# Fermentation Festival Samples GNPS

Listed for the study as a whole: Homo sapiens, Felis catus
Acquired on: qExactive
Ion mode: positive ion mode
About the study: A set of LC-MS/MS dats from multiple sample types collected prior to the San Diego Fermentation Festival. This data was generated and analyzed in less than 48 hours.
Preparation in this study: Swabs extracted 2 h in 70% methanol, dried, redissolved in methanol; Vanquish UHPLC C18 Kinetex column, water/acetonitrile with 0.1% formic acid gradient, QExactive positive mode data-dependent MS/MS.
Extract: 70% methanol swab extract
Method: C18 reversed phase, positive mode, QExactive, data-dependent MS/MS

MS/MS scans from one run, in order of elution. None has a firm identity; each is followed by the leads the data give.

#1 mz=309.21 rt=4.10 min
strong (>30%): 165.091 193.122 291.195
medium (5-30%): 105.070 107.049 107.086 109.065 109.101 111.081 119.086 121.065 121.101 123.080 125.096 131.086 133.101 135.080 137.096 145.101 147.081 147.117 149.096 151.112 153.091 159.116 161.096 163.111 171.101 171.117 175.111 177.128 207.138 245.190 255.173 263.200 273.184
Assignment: Low-mass fragments fit 159.116 C12H15+, 147.117 C11H15+, 145.101 C11H13+, 133.101 C10H13+, 131.086 C10H11+, 121.101 C9H13+, 119.086 C9H11+, 109.101 C8H13+, 109.065 C7H9O+, 107.086 C8H11+, 107.049 C7H7O+, 105.070 C8H9+.

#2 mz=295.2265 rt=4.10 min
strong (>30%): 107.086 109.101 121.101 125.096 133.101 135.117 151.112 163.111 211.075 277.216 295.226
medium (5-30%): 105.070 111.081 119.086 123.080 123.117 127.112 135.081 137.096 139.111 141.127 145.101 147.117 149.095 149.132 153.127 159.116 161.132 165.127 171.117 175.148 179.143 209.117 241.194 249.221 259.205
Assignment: Low-mass fragments fit 165.127 C11H17O+, 161.132 C12H17+, 151.112 C10H15O+, 149.132 C11H17+, 147.117 C11H15+, 139.111 C9H15O+, 137.096 C9H13O+, 135.117 C10H15+, 135.081 C9H11O+, 133.101 C10H13+, 127.112 C8H15O+, 125.096 C8H13O+, 123.117 C9H15+, 123.080 C8H11O+, 121.101 C9H13+, 119.086 C9H11+, 111.081 C7H11O+, 109.101 C8H13+, 107.086 C8H11+, 105.070 C8H9+.

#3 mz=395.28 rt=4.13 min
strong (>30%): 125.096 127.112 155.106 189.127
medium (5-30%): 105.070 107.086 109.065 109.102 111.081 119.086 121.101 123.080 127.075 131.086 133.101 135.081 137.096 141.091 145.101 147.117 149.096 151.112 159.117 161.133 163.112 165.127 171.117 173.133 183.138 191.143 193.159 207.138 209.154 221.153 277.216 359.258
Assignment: Low-mass fragments fit 173.133 C13H17+, 171.117 C13H15+, 165.127 C11H17O+, 163.112 C11H15O+, 161.133 C12H17+, 159.117 C12H15+, 155.106 C9H15O2+, 151.112 C10H15O+, 149.096 C10H13O+, 147.117 C11H15+, 145.101 C11H13+, 137.096 C9H13O+, 135.081 C9H11O+, 133.101 C10H13+, 131.086 C10H11+, 127.112 C8H15O+, 127.075 C7H11O2+, 125.096 C8H13O+, 123.080 C8H11O+, 121.101 C9H13+, 119.086 C9H11+, 111.081 C7H11O+, 109.102 C8H13+, 109.065 C7H9O+, 107.086 C8H11+, 105.070 C8H9+.

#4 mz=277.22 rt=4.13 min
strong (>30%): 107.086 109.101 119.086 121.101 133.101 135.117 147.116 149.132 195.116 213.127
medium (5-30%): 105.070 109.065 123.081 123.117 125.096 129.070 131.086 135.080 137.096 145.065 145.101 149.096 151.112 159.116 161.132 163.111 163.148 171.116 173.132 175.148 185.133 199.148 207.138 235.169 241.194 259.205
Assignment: Not annotated.

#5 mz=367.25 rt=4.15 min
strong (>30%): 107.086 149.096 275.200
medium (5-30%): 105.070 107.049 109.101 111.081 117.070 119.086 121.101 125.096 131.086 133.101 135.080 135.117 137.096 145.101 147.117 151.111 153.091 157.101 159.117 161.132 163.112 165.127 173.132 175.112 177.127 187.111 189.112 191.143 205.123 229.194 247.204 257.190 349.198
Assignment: Low-mass fragments fit 173.132 C13H17+, 165.127 C11H17O+, 163.112 C11H15O+, 161.132 C12H17+, 159.117 C12H15+, 157.101 C12H13+, 149.096 C10H13O+, 147.117 C11H15+, 145.101 C11H13+, 137.096 C9H13O+, 135.117 C10H15+, 135.080 C9H11O+, 133.101 C10H13+, 131.086 C10H11+, 125.096 C8H13O+, 121.101 C9H13+, 119.086 C9H11+, 117.070 C9H9+, 111.081 C7H11O+, 109.101 C8H13+, 107.086 C8H11+, 107.049 C7H7O+, 105.070 C8H9+.

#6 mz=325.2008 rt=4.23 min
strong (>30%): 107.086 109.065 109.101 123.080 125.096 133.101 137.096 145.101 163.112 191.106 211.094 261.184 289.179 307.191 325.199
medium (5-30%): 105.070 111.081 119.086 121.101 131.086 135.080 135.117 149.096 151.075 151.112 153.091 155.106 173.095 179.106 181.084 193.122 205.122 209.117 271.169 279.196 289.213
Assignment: Low-mass fragments fit 163.112 C11H15O+, 151.112 C10H15O+, 145.101 C11H13+, 137.096 C9H13O+, 135.117 C10H15+, 135.080 C9H11O+, 133.101 C10H13+, 131.086 C10H11+, 125.096 C8H13O+, 123.080 C8H11O+, 121.101 C9H13+, 119.086 C9H11+, 111.081 C7H11O+, 109.101 C8H13+, 109.065 C7H9O+, 107.086 C8H11+, 105.070 C8H9+.

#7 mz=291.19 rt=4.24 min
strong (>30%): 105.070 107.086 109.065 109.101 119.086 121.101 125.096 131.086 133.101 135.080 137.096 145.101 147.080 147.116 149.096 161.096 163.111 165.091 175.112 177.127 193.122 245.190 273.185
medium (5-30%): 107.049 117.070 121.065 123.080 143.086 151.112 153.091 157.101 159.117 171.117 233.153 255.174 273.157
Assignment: Low-mass fragments fit 171.117 C13H15+, 159.117 C12H15+, 157.101 C12H13+, 147.116 C11H15+, 145.101 C11H13+, 143.086 C11H11+, 133.101 C10H13+, 131.086 C10H11+, 125.096 C8H13O+, 121.101 C9H13+, 119.086 C9H11+, 117.070 C9H9+, 109.101 C8H13+, 107.086 C8H11+, 105.070 C8H9+.

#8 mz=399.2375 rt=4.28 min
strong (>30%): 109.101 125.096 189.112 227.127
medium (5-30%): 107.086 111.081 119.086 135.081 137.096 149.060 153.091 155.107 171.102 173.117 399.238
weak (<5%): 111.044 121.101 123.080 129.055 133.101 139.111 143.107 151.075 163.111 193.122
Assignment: Low-mass fragments fit 173.117 C9H17O3+, 171.102 C9H15O3+, 155.107 C9H15O2+, 137.096 C9H13O+, 135.081 C9H11O+, 125.096 C8H13O+, 119.086 C9H11+, 111.081 C7H11O+, 109.101 C8H13+, 107.086 C8H11+.

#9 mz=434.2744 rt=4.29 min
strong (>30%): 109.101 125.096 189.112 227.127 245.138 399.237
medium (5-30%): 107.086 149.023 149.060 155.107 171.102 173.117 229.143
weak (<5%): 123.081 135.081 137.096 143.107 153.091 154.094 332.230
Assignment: Low-mass fragments fit 173.117 C9H17O3+, 171.102 C9H15O3+, 155.107 C9H15O2+, 125.096 C8H13O+, 109.101 C8H13+, 107.086 C8H11+.

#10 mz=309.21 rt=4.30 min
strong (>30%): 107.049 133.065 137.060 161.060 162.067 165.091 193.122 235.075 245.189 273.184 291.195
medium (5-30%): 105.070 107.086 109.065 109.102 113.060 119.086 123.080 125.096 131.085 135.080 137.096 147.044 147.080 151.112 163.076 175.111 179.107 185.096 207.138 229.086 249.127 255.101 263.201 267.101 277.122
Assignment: Low-mass fragments fit 131.085 C10H11+, 119.086 C9H11+, 109.102 C8H13+, 109.065 C7H9O+, 107.086 C8H11+, 107.049 C7H7O+, 105.070 C8H9+.

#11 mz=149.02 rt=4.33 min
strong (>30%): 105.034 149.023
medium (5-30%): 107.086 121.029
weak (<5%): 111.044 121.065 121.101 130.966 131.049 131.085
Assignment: Unknown.

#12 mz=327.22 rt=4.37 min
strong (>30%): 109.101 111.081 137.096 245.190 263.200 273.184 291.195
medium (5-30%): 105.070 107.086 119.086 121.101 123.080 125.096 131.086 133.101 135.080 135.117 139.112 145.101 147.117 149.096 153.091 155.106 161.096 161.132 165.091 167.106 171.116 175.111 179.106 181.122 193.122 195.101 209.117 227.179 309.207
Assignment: Low-mass fragments fit 161.132 C12H17+, 149.096 C10H13O+, 147.117 C11H15+, 139.112 C9H15O+, 137.096 C9H13O+, 135.117 C10H15+, 135.080 C9H11O+, 133.101 C10H13+, 125.096 C8H13O+, 123.080 C8H11O+, 121.101 C9H13+, 119.086 C9H11+, 111.081 C7H11O+, 109.101 C8H13+, 107.086 C8H11+, 105.070 C8H9+.

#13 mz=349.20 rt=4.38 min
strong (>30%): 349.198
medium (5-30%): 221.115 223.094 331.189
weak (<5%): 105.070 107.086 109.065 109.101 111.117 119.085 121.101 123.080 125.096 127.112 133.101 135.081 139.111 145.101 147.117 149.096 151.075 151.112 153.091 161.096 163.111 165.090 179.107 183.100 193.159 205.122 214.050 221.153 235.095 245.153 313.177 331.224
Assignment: Low-mass fragments fit 153.091 C9H13O2+, 151.112 C10H15O+, 149.096 C10H13O+, 147.117 C11H15+, 145.101 C11H13+, 135.081 C9H11O+, 133.101 C10H13+, 127.112 C8H15O+, 125.096 C8H13O+, 123.080 C8H11O+, 121.101 C9H13+, 119.085 C9H11+, 111.117 C8H15+, 109.101 C8H13+, 109.065 C7H9O+, 107.086 C8H11+, 105.070 C8H9+.

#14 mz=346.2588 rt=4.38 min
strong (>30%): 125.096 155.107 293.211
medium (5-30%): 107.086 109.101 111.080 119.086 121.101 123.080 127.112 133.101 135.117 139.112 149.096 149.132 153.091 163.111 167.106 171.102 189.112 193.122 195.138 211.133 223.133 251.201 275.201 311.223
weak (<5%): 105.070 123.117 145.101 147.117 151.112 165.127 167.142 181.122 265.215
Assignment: Low-mass fragments fit 171.102 C9H15O3+, 155.107 C9H15O2+, 139.112 C9H15O+, 135.117 C10H15+, 133.101 C10H13+, 127.112 C8H15O+, 125.096 C8H13O+, 123.080 C8H11O+, 121.101 C9H13+, 119.086 C9H11+, 111.080 C7H11O+, 109.101 C8H13+, 107.086 C8H11+.

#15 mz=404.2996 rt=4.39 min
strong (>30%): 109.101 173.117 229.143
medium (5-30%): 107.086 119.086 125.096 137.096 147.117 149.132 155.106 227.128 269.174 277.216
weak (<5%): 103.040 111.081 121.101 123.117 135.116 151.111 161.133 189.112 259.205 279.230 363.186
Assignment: Low-mass fragments fit 173.117 C9H17O3+, 149.132 C11H17+, 147.117 C11H15+, 137.096 C9H13O+, 125.096 C8H13O+, 119.086 C9H11+, 109.101 C8H13+, 107.086 C8H11+.

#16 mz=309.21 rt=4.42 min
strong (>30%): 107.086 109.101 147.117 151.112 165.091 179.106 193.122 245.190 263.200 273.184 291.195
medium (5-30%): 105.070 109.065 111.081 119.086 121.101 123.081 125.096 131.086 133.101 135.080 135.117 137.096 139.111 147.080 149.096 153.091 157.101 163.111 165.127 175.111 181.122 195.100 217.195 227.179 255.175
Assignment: Low-mass fragments fit 147.117 C11H15+, 135.117 C10H15+, 133.101 C10H13+, 131.086 C10H11+, 121.101 C9H13+, 119.086 C9H11+, 109.101 C8H13+, 109.065 C7H9O+, 107.086 C8H11+, 105.070 C8H9+.
